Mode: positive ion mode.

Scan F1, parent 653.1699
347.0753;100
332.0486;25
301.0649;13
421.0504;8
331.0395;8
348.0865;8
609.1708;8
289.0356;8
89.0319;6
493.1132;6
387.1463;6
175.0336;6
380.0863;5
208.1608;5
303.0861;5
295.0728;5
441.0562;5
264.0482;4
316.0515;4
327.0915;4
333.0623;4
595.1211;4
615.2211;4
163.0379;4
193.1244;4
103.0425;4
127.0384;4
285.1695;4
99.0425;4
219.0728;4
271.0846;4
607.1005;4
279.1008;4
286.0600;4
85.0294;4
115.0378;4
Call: Likely formula C29H32O17 ([M+H]+, ion C29H33O17+). tR 2.8 min.
Possible structures (probability): COc1cc(-c2oc3c(OC)c(O)cc(O)c3c(=O)c2OC2OC(COC(=O)CC(C)(O)CC(=O)O)C(O)C(O)C2O)ccc1O as [M+H]+, p=0.07 | COc1cc(-c2oc3cc(O)c(OC)c(O)c3c(=O)c2OC2OC(COC3OC(CO)C(O)C(O)C3O)C(O)C(O)C2O)ccc1O as [M+H-H2O]+, p=0.03 | something else, p=0.90
Peak assignments: m/z 127.0384 C6H7O3+ | m/z 163.0379 C9H7O3+ | m/z 285.1695 C15H25O5+ | m/z 289.0356 C14H9O7+ | m/z 295.0728 C21H11O2+ | m/z 303.0861 C16H15O6+ | m/z 327.0915 C11H19O11+ | m/z 347.0753 C17H15O8+

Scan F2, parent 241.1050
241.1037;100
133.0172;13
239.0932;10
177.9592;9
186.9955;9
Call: Ion formula C10H18NaO5+; adduct and structure open. Another ion of the same compound would help confirm this. tR 2.8 min.

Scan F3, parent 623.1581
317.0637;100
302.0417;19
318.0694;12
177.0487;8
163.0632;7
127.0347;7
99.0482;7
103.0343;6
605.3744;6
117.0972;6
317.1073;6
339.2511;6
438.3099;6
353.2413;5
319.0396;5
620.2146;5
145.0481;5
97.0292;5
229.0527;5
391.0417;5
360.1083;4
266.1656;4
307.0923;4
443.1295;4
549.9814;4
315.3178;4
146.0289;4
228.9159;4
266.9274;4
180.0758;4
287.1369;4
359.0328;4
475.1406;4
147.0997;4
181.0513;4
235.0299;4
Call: Likely formula C28H30O16 ([M+H]+, ion C28H31O16+). tR 2.9 min.
Peak assignments: m/z 97.0292 C5H5O2+ | m/z 145.0481 C6H9O4+ | m/z 229.0527 C6H13O9+ | m/z 317.0637 C16H13O7+ | m/z 317.1073 C10H21O11+ | m/z 443.1295 C23H23O9+

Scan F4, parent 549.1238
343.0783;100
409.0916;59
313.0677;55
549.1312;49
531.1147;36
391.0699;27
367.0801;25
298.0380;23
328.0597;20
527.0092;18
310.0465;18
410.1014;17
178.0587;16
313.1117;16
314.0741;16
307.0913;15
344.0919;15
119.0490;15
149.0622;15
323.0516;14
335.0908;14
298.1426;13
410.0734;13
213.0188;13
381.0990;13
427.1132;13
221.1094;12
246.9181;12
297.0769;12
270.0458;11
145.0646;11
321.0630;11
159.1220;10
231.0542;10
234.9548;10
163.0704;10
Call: Ion formula probably C25H25O14+. tR 3.0 min.
Peak assignments: m/z 119.0490 C8H7O+ | m/z 145.0646 C10H9O+ | m/z 234.9548 C2H3O13+ | m/z 297.0769 C17H13O5+ | m/z 313.0677 C17H13O6+ | m/z 323.0516 C18H11O6+ | m/z 335.0908 C20H15O5+ | m/z 343.0783 C18H15O7+ | m/z 367.0801 C20H15O7+ | m/z 409.0916 C22H17O8+ | m/z 531.1147 C25H23O13+ (loss of H2O)

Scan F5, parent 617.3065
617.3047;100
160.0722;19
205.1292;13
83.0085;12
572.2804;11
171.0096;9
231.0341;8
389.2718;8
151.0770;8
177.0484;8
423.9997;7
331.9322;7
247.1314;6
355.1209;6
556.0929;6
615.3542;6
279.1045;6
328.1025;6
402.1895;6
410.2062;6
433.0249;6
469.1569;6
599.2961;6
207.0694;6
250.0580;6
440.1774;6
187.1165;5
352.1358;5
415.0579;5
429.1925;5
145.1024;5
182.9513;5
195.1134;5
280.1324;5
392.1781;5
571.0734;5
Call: Mass differences fit H2O to 599.2961, CH3NO to 572.2804. tR 3.1 min.

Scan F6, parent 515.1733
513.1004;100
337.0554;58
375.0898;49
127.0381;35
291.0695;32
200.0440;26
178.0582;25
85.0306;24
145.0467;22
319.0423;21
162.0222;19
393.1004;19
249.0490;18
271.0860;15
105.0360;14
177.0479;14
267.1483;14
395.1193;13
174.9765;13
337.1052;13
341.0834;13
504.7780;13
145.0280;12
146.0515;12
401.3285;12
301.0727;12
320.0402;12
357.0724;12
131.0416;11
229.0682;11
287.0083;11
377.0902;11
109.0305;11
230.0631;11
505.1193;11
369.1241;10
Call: Ion formula probably C23H31O13+. A better scan would help confirm this. Some main peaks are unassigned, so the spectrum may be mixed. tR 3.1 min.

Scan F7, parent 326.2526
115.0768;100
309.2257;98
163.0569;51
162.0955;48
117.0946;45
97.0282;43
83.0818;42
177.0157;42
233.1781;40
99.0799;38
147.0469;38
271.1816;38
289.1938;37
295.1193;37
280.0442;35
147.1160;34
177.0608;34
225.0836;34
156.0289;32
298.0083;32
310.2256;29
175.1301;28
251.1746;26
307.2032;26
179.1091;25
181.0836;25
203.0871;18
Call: Ion formula C15H36NO6+; adduct and structure open. A better scan would help confirm this. Some main peaks are unassigned, so the spectrum may be mixed. tR 3.1 min.

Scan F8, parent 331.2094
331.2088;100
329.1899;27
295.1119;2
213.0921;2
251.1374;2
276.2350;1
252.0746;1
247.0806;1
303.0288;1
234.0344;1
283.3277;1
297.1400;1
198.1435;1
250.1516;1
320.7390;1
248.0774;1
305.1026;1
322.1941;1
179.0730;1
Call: Ion formula probably C15H32NaO6+. Another ion of the same compound would help confirm this. tR 3.1 min.

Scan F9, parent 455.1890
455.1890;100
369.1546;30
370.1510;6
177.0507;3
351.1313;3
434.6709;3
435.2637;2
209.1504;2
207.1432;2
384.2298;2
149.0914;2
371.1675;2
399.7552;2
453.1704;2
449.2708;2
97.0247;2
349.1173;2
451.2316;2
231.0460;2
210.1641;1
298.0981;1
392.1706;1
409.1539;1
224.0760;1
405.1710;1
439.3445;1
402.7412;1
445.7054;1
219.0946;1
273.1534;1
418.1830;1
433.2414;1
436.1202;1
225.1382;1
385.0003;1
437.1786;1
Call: Likely formula C20H32O10 ([M+Na]+, ion C20H32NaO10+). A better scan would help confirm this. tR 3.1 min.
Peak assignments: m/z 97.0247 C3H6NaO2+ | m/z 177.0507 C8H10NaO3+ | m/z 209.1504 C11H22NaO2+ | m/z 231.0460 C7H12NaO7+ | m/z 369.1546 C18H25O8+ (loss of C2H7NaO2) | m/z 437.1786 C20H30NaO9+ (loss of H2O) | m/z 455.1890 precursor

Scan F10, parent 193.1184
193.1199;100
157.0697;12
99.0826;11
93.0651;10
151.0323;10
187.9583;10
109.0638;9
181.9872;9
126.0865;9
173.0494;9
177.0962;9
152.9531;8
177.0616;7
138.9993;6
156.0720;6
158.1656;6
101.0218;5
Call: Ion formula probably C10H18NaO2+. Another ion of the same compound would help confirm this. tR 3.2 min.

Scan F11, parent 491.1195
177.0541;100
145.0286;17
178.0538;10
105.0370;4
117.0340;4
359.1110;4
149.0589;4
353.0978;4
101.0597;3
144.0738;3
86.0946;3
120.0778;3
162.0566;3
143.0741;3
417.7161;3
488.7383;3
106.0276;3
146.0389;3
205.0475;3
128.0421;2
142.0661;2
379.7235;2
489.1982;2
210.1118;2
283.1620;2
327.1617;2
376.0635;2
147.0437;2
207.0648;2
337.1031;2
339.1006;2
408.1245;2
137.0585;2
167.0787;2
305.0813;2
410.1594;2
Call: Likely formula C23H22O12 ([M+H]+, ion C23H23O12+). tR 3.2 min.
Peak assignments: m/z 117.0340 C8H5O+ | m/z 145.0286 C9H5O2+ | m/z 149.0589 C9H9O2+ | m/z 177.0541 C10H9O3+ | m/z 353.0978 C20H17O6+ | m/z 359.1110 C19H19O7+

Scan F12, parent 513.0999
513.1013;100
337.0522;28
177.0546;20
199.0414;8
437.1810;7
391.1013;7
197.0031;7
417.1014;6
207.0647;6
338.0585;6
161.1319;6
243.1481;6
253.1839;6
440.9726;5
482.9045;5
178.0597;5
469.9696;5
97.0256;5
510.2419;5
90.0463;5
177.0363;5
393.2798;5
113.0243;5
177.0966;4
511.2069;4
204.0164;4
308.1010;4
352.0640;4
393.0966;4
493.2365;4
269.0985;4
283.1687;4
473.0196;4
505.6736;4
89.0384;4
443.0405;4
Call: Ion formula probably C23H22NaO12+. tR 3.2 min.

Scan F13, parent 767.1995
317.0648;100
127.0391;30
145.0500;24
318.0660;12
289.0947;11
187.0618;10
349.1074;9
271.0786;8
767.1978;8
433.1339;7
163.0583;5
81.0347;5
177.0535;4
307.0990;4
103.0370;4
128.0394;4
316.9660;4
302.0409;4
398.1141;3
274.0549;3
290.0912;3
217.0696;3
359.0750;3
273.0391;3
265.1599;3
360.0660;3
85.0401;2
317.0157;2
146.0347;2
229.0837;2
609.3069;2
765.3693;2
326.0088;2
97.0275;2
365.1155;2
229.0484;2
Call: Likely formula C34H38O20 ([M+H]+, ion C34H39O20+). tR 3.3 min.
Possible structures for C34H38O20 [M+H]+ (probability): COc1cc(-c2oc3cc(O)cc(O)c3c(=O)c2OC2OC(COC(=O)CC(C)(O)CC(=O)O)C(O)C(O)C2OC2OC(C)C(=O)C(O)C2O)ccc1O (in silico), p=0.11 | something else, p=0.89
Peak assignments: m/z 81.0347 C5H5O+ | m/z 127.0391 C6H7O3+ | m/z 145.0500 C6H9O4+ | m/z 163.0583 C6H11O5+ | m/z 177.0535 C10H9O3+ | m/z 271.0786 C12H15O7+ | m/z 307.0990 C12H19O9+ | m/z 317.0648 C16H13O7+ | m/z 349.1074 C21H17O5+ | m/z 433.1339 C18H25O12+ | m/z 767.1978 precursor

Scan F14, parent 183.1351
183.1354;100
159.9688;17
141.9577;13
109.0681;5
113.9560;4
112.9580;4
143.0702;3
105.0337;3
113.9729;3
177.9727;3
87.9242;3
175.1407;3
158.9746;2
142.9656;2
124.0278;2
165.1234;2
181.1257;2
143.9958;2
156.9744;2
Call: Ion formula C9H20NaO2+; adduct and structure open. Another ion of the same compound would help confirm this. tR 3.3 min.

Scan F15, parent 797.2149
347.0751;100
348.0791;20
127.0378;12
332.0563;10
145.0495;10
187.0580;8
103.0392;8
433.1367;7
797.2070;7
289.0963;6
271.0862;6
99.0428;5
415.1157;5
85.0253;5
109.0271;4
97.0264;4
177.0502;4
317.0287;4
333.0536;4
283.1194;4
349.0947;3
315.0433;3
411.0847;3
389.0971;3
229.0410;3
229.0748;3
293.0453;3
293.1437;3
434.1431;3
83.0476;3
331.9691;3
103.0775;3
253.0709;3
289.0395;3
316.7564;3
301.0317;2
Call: Likely formula C35H40O21 ([M+H]+, ion C35H41O21+). tR 3.3 min.
Peak assignments: m/z 99.0428 C5H7O2+ | m/z 103.0392 C4H7O3+ | m/z 109.0271 C6H5O2+ | m/z 127.0378 C6H7O3+ | m/z 145.0495 C6H9O4+ | m/z 187.0580 C8H11O5+ | m/z 347.0751 C17H15O8+ | m/z 415.1157 C25H19O6+ | m/z 433.1367 C18H25O12+ | m/z 797.2070 precursor

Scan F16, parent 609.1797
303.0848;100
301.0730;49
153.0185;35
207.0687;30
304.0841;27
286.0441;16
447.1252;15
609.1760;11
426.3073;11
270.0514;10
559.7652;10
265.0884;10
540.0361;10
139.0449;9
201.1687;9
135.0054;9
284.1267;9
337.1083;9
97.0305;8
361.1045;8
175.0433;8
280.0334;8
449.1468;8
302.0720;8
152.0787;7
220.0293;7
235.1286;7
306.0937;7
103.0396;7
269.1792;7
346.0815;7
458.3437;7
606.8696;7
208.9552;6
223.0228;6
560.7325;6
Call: Ion formula probably C28H33O15+. tR 3.3 min.
Peak assignments: m/z 103.0396 C4H7O3+ | m/z 153.0185 C7H5O4+ | m/z 208.9552 C4HO10+ | m/z 223.0228 C10H7O6+ | m/z 265.0884 C10H17O8+ | m/z 301.0730 C9H17O11+ | m/z 303.0848 C16H15O6+ | m/z 337.1083 C20H17O5+ | m/z 447.1252 C22H23O10+ | m/z 609.1760 precursor

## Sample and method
Source: Citrus sinensis
Mass spectrometer: maXis 4G
Study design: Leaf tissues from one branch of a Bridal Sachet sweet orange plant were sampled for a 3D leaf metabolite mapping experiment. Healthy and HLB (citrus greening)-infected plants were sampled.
This injection: material: leaf; extract: ethanol (100%)
Study: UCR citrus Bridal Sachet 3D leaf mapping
Tags: citrus, orange, HLB, greening, leaf
Accession: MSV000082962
